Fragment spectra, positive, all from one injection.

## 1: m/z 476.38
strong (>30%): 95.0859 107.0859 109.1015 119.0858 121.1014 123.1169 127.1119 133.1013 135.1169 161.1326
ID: Ion formula probably C30H51O4+. The selected precursor is its M+1 isotope peak. Estimated probability 0.86. Eluted at 5.8 min.

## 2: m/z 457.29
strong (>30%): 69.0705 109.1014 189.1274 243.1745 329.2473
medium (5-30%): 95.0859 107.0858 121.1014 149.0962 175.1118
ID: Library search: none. No formula scored well. Small ions: 109.1014 C8H13+, 107.0858 C8H11+, 95.0859 C7H11+, 69.0705 C5H9+. Eluted at 5.8 min.

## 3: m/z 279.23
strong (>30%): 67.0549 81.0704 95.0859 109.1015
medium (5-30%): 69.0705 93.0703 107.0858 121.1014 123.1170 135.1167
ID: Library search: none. No formula scored well. Small ions: 69.0705 C5H9+, 67.0549 C5H7+. Eluted at 5.8 min.

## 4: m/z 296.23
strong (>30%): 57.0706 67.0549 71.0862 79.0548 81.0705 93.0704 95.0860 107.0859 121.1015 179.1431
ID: The ion is C18H31O3+. The selected precursor is its M+1 isotope peak. Estimated probability 0.98. Eluted at 5.8 min.

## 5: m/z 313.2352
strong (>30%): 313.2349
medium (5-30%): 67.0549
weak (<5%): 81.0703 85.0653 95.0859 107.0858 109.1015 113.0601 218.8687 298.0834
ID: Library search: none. No formula scored well. Small ions: 113.0601 C6H9O2+, 109.1015 C8H13+, 107.0858 C8H11+, 95.0859 C7H11+, 85.0653 C5H9O+, 81.0703 C6H9+, 67.0549 C5H7+. Eluted at 5.8 min.

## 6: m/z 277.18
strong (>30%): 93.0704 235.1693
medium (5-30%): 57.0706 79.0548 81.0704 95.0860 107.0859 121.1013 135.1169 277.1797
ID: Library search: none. No formula scored well. Small ions: 107.0859 C8H11+, 95.0860 C7H11+, 93.0704 C7H9+, 81.0704 C6H9+, 79.0548 C6H7+, 57.0706 C4H9+. Eluted at 5.9 min.

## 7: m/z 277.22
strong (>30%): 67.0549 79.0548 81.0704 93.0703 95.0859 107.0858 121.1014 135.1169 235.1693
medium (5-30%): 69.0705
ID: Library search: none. No formula scored well. Small ions: 69.0705 C5H9+, 67.0549 C5H7+. Eluted at 5.9 min.

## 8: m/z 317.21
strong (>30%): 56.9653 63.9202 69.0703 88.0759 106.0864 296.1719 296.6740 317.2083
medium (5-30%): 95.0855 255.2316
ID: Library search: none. No formula scored well. Small ions: 106.0864 C4H12NO2+, 95.0855 C7H11+, 88.0759 C4H10NO+, 69.0703 C5H9+. Eluted at 5.9 min.

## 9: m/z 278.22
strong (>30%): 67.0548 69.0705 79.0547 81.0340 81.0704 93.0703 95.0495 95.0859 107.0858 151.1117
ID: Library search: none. No formula scored well. Small ions: 95.0859 C7H11+, 81.0704 C6H9+, 69.0705 C5H9+, 67.0548 C5H7+. Eluted at 6.0 min.

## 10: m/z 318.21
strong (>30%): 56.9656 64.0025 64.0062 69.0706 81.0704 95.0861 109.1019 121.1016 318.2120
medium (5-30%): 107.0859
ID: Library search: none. No formula scored well. Small ions: 109.1019 C8H13+, 107.0859 C8H11+, 95.0861 C7H11+, 81.0704 C6H9+, 69.0706 C5H9+. Eluted at 6.0 min.

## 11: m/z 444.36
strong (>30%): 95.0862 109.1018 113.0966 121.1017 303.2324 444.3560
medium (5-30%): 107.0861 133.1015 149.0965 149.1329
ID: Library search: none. No formula scored well. Small ions: 149.1329 C11H17+, 149.0965 C10H13O+, 113.0966 C7H13O+, 109.1018 C8H13+, 107.0861 C8H11+, 95.0862 C7H11+. Eluted at 6.0 min.

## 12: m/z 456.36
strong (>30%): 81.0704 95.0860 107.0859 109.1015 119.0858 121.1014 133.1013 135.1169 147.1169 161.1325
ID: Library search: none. No formula scored well. Small ions: 161.1325 C12H17+, 119.0858 C9H11+, 109.1015 C8H13+, 107.0859 C8H11+, 95.0860 C7H11+, 81.0704 C6H9+. Eluted at 6.0 min.

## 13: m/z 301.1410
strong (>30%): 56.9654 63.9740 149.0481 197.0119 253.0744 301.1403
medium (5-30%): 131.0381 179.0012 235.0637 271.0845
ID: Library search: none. No formula scored well. Eluted at 6.0 min.

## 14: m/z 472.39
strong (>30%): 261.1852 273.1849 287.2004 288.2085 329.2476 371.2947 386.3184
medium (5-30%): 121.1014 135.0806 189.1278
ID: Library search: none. No formula scored well. Eluted at 6.1 min.

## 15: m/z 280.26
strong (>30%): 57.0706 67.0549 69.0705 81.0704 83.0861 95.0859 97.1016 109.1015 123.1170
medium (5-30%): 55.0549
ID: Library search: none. No formula scored well. Small ions: 69.0705 C5H9+, 67.0549 C5H7+, 57.0706 C4H9+, 55.0549 C4H7+. Eluted at 6.1 min.

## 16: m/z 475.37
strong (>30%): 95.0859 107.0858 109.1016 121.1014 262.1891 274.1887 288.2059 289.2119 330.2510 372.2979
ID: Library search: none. No formula scored well. Small ions: 109.1016 C8H13+, 107.0858 C8H11+, 95.0859 C7H11+. Eluted at 6.1 min.

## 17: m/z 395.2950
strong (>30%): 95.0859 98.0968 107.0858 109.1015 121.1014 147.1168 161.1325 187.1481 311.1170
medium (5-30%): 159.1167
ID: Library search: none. No formula scored well. Small ions: 161.1325 C12H17+, 159.1167 C12H15+, 109.1015 C8H13+, 107.0858 C8H11+, 98.0968 C6H12N+, 95.0859 C7H11+. Eluted at 6.1 min.

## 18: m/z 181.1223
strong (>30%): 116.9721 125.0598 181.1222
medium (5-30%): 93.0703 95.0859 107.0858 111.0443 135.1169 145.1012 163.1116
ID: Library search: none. No formula scored well. Small ions: 111.0443 C6H7O2+, 107.0858 C8H11+, 95.0859 C7H11+, 93.0703 C7H9+. Eluted at 6.1 min.

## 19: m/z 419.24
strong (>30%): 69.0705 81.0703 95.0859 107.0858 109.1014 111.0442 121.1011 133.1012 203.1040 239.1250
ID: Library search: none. No formula scored well. Small ions: 111.0442 C6H7O2+, 109.1014 C8H13+, 107.0858 C8H11+, 95.0859 C7H11+, 81.0703 C6H9+, 69.0705 C5H9+. Eluted at 6.1 min.

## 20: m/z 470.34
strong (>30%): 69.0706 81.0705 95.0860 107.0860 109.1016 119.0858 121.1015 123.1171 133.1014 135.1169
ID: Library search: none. No formula scored well. Small ions: 119.0858 C9H11+, 109.1016 C8H13+, 107.0860 C8H11+, 95.0860 C7H11+, 81.0705 C6H9+, 69.0706 C5H9+. Eluted at 6.1 min.

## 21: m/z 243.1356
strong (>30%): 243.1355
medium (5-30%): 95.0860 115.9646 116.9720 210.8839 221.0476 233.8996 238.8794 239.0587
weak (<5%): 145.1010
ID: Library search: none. No formula scored well. Small ions: 145.1010 C11H13+, 95.0860 C7H11+. Eluted at 6.1 min.

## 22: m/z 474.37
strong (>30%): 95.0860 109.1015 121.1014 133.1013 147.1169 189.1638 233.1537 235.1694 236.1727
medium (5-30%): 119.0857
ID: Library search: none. No formula scored well. Small ions: 119.0857 C9H11+, 109.1015 C8H13+, 95.0860 C7H11+. Eluted at 6.1 min.

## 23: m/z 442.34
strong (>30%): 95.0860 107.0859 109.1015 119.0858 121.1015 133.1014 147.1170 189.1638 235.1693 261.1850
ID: Ion formula probably C29H45O3+. The selected precursor is its M+1 isotope peak. Estimated probability 0.82. Eluted at 6.2 min.

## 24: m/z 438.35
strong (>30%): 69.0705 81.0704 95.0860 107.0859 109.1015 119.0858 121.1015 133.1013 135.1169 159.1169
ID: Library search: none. No formula scored well. Small ions: 159.1169 C12H15+, 119.0858 C9H11+, 109.1015 C8H13+, 107.0859 C8H11+, 95.0860 C7H11+, 81.0704 C6H9+, 69.0705 C5H9+. Eluted at 6.2 min.

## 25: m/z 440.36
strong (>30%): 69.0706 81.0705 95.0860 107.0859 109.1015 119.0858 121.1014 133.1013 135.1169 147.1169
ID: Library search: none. No formula scored well. Small ions: 119.0858 C9H11+, 109.1015 C8H13+, 107.0859 C8H11+, 95.0860 C7H11+, 81.0705 C6H9+, 69.0706 C5H9+. Eluted at 6.3 min.

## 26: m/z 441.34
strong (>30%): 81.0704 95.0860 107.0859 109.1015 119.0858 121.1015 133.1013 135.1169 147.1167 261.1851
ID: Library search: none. No formula scored well. Small ions: 119.0858 C9H11+, 109.1015 C8H13+, 107.0859 C8H11+, 95.0860 C7H11+, 81.0704 C6H9+. Eluted at 6.3 min.

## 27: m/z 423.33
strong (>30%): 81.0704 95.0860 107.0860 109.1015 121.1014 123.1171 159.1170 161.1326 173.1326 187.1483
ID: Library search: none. No formula scored well. Small ions: 173.1326 C13H17+, 161.1326 C12H17+, 159.1170 C12H15+, 109.1015 C8H13+, 107.0860 C8H11+, 95.0860 C7H11+, 81.0704 C6H9+. Eluted at 6.3 min.

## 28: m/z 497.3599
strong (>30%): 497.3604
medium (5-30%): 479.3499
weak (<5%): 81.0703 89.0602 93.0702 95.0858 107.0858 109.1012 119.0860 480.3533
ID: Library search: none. No formula scored well. Small ions: 119.0860 C9H11+, 109.1012 C8H13+, 107.0858 C8H11+, 95.0858 C7H11+, 93.0702 C7H9+, 89.0602 C4H9O2+, 81.0703 C6H9+. Eluted at 6.3 min.

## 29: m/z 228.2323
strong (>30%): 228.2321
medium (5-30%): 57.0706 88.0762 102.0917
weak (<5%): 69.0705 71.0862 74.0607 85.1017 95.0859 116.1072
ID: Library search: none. No formula scored well. Small ions: 116.1072 C6H14NO+, 102.0917 C5H12NO+, 88.0762 C4H10NO+, 85.1017 C6H13+, 74.0607 C3H8NO+, 71.0862 C5H11+, 69.0705 C5H9+, 57.0706 C4H9+. Eluted at 6.3 min.

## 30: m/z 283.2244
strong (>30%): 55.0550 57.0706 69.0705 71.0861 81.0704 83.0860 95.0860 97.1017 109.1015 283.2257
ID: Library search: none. No formula scored well. Small ions: 83.0860 C6H11+, 81.0704 C6H9+, 71.0861 C5H11+, 69.0705 C5H9+, 57.0706 C4H9+, 55.0550 C4H7+. Eluted at 6.3 min.

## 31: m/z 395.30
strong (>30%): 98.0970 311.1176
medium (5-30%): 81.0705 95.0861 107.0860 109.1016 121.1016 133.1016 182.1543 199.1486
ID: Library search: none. No formula scored well. Small ions: 109.1016 C8H13+, 107.0860 C8H11+, 98.0970 C6H12N+, 95.0861 C7H11+, 81.0705 C6H9+. Eluted at 6.3 min.

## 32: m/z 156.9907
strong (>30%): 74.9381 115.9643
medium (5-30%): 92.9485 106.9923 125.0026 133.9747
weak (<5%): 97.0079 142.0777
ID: Likely inorganic or metal-containing ion. A better scan would help confirm this. Estimated probability 0.78. Eluted at 6.3 min.

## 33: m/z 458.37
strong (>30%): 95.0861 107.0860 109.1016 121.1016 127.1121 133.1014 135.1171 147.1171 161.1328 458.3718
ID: Ion formula probably C30H49O3+. The selected precursor is its M+1 isotope peak. Estimated probability 0.86. Eluted at 6.4 min.

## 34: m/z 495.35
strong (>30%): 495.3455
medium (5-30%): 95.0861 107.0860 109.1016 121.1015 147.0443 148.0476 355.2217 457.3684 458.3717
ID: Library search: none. No formula scored well. Small ions: 109.1016 C8H13+, 107.0860 C8H11+, 95.0861 C7H11+. Eluted at 6.4 min.

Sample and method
Organism: Euphorbiaceae
Instrument: Q-Exactive Plus
Study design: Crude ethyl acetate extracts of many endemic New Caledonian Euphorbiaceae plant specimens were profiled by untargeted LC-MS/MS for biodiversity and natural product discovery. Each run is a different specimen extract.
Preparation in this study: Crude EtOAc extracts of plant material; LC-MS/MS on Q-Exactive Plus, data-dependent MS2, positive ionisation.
Material: plant crude extract
Method: Q-Exactive Plus, ddMS2, positive mode
Setting: New Caledonia
Extract: ethyl acetate
Study: New Caledonian Euphorbiaceae part2
